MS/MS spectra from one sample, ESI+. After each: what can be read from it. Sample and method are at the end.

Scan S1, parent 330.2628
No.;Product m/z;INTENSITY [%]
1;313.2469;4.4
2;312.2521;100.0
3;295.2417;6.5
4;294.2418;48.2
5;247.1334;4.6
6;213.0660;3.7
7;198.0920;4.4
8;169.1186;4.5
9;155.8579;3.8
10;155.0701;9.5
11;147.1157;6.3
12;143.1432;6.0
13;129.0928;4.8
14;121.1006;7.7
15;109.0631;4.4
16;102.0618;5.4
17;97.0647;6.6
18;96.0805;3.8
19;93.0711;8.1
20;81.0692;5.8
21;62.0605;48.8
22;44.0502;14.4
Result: Losses from the precursor: H2O to 312.2521, 2 H2O to 294.2418. By mass alone: 143.1432 C9H19O+, 121.1006 C9H13+, 97.0647 C6H9O+.

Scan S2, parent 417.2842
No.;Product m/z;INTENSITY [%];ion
1;313.1590;11.5;
2;299.1414;10.3;
3;207.1339;13.1;
4;159.0261;16.8;
5;157.1571;11.8;
6;141.0155;16.8;
7;125.1313;32.6;C9H17+
8;119.0854;14.3;C9H11+
9;111.1168;97.0;C8H15+
10;110.1046;10.1;
11;101.0214;11.5;
12;97.1016;100.0;C7H13+
13;95.0134;10.2;C5H3O2+
14;85.1008;27.6;C6H13+
15;84.0899;11.0;
16;83.0854;94.0;C6H11+
17;71.0856;40.8;C5H11+
18;71.0138;9.5;
19;69.0703;74.2;C5H9+
20;59.0494;13.7;C3H7O+
21;57.0708;52.5;C4H9+
22;55.0536;12.9;C4H7+
Result: Ion formula probably C22H41O7+. Confidence 0.58.

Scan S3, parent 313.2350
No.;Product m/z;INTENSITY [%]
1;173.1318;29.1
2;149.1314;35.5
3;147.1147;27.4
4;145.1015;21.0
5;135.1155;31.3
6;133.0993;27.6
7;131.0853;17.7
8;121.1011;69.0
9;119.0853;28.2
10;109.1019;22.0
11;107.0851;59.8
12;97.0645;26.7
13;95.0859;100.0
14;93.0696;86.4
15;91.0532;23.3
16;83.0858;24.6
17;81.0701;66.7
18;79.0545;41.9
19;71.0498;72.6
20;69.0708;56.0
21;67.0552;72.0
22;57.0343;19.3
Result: By mass alone: 107.0851 C8H11+, 97.0645 C6H9O+, 93.0696 C7H9+, 83.0858 C6H11+, 81.0701 C6H9+, 79.0545 C6H7+.

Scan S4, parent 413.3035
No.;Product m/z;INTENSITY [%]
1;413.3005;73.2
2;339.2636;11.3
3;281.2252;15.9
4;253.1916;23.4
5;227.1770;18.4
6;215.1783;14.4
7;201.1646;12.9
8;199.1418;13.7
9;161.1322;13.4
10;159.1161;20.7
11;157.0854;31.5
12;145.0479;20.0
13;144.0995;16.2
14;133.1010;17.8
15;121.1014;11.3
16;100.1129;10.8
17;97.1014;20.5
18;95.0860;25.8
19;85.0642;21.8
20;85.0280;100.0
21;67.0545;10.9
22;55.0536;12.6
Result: By mass alone: 161.1322 C12H17+, 157.0854 C8H13O3+, 133.1010 C10H13+, 121.1014 C9H13+, 97.1014 C7H13+, 85.0642 C5H9O+, 85.0280 C4H5O2+, 67.0545 C5H7+.

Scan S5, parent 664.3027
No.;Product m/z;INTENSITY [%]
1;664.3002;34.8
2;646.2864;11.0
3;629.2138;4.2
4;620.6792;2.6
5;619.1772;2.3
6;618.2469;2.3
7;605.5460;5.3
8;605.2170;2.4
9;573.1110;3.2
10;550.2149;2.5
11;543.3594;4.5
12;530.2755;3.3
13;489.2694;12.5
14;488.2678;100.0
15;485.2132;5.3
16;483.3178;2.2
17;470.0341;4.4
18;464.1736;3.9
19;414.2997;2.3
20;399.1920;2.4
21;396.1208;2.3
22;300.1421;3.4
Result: Tentative formulas, best first: C34H45F3N3O5S+ (65% of fragment height).

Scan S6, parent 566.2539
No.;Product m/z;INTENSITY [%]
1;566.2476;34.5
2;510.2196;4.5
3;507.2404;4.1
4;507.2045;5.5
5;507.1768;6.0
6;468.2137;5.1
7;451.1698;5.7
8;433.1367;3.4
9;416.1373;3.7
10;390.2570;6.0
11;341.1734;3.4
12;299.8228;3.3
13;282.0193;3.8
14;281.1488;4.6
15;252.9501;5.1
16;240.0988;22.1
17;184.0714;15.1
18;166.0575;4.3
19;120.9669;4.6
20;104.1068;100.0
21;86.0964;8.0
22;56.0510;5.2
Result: By mass alone: 104.1068 C5H14NO+, 86.0964 C5H12N+. Possible markers: 104.1068 (choline).

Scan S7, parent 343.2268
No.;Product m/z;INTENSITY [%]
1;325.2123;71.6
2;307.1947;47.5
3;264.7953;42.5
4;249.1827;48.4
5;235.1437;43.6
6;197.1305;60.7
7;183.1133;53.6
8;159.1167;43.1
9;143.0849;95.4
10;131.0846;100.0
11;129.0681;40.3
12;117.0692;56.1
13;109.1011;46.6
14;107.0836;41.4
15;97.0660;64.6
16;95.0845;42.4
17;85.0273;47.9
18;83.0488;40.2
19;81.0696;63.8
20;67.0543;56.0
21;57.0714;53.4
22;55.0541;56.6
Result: Ion formula C22H31O3+; adduct and structure open.

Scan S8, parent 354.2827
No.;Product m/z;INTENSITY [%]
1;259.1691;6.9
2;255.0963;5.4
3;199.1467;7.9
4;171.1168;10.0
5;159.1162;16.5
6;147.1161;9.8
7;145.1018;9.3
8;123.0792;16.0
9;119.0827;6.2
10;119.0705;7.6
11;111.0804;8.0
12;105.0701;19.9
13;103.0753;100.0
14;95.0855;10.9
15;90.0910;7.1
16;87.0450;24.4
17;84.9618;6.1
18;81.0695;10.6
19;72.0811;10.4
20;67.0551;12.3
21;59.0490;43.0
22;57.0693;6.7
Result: By mass alone: 147.1161 C11H15+, 119.0705 C5H11O3+, 111.0804 C7H11O+, 105.0701 C8H9+, 103.0753 C5H11O2+, 95.0855 C7H11+, 90.0910 C4H12NO+, 81.0695 C6H9+, 72.0811 C4H10N+, 59.0490 C3H7O+.

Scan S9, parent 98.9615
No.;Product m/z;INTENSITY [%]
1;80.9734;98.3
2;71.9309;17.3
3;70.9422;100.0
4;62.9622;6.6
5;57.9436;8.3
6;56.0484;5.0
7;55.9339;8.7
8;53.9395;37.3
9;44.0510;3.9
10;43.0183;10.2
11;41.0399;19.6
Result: Likely inorganic or metal-containing ion. Confidence 0.80.

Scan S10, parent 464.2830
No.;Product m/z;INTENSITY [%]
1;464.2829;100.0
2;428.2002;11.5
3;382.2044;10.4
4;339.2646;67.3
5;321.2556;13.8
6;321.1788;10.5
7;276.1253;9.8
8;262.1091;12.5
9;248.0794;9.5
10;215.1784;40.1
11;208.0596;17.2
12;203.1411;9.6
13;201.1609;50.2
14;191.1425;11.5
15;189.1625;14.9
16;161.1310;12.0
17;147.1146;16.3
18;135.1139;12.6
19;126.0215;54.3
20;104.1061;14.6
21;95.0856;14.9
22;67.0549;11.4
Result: Ion formula C26H42NO4S+; adduct and structure open.

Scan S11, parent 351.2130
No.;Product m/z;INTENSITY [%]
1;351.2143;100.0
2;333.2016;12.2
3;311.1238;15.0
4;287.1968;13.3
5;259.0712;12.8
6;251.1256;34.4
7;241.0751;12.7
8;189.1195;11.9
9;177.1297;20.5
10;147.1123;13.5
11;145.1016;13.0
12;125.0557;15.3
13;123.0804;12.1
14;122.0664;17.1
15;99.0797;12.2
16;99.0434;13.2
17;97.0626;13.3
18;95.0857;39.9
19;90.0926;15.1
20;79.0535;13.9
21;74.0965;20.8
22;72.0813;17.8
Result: Losses from the precursor: H2O to 333.2016, CH2O2 + H2O to 287.1968. By mass alone: 147.1123 C6H15N2O2+, 123.0804 C8H11O+, 99.0434 C5H7O2+, 95.0857 C7H11+, 74.0965 C4H12N+.

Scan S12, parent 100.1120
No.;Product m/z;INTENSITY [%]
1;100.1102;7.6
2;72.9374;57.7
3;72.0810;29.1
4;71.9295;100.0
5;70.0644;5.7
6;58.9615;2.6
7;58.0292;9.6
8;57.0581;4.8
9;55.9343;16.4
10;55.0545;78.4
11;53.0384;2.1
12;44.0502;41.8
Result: C6H14N+; most likely C6H13N as [M+H]+. No structure assigned.

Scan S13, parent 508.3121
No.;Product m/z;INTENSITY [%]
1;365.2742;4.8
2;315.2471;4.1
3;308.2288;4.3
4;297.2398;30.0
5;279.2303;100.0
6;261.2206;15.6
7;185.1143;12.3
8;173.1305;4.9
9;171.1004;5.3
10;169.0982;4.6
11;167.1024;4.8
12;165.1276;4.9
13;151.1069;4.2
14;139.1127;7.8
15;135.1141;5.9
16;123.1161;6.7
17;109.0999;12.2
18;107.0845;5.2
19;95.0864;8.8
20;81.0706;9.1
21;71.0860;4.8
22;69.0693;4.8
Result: C24H46NO10+; most likely C24H42O10 as [M+NH4]+. No structure assigned.

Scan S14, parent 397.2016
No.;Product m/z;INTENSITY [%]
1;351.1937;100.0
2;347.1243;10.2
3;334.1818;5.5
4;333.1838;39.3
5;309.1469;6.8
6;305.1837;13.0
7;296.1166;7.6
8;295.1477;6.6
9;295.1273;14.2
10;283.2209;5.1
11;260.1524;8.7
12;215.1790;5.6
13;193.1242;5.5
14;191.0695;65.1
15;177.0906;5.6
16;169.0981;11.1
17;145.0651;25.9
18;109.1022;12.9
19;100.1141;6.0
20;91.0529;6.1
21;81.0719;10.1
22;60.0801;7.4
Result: Ion formula probably C24H29O5+.

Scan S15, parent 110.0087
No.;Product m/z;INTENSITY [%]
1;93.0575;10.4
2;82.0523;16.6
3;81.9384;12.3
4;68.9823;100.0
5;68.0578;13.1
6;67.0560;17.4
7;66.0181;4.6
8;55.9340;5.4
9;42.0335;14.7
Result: Likely inorganic or metal-containing ion. Confidence 0.80.

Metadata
Organism: Homo sapiens
MS platform: 6545 Q-TOF LC/MS
Title: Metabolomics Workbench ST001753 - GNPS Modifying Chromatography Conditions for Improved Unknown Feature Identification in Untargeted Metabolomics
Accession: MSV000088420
